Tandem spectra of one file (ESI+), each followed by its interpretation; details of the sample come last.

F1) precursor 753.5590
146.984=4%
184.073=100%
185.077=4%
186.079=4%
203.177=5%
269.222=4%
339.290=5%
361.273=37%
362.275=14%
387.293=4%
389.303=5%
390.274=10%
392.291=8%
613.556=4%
The ion is C43H79NO7P+. What was isolated is the M+1 isotope of that ion. tR 9.8 min.

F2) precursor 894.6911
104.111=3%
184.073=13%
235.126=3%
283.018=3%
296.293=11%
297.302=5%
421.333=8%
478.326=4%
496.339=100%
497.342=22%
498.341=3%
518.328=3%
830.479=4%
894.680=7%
Ion formula probably C52H97NO8P+. tR 6.7 min.

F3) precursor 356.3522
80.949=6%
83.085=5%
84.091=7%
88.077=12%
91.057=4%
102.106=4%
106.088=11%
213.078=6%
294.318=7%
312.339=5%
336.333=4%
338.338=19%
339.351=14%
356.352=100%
The ion is C22H46NO2+. tR 7.2 min.

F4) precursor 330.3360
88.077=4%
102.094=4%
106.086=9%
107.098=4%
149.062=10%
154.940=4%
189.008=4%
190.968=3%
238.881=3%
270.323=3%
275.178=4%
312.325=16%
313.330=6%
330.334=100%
Small ions: 106.086 C4H12NO2+, 88.077 C4H10NO+. No confident formula. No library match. tR 7.0 min.

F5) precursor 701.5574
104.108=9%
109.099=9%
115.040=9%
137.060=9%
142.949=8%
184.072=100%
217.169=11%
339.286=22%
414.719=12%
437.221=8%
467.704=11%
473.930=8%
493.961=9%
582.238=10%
Ion formula probably C39H78N2O6P+. tR 6.2 min.

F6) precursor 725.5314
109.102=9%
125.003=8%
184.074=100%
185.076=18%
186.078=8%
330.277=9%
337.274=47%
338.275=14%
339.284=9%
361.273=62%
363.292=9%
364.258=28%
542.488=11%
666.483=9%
A weak lead: PE O-36:5, C41H74NO7P, [M+H]+. What was isolated is the M+1 isotope of that ion. tR 8.7 min.

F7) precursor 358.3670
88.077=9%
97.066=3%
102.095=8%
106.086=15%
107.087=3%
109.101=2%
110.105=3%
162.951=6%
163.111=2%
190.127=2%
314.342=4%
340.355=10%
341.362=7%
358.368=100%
Ion formula probably C22H48NO2+. This spectrum alone may not be enough to confirm it. tR 7.9 min.

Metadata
Organism: Homo sapiens
Acquired on: maXis
Material: sputum
Extract: ethyl acetate and methanol
Clinical group: cystic fibrosis
Method: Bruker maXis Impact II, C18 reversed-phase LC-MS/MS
Title: Longitudinal CF Sputum Samples
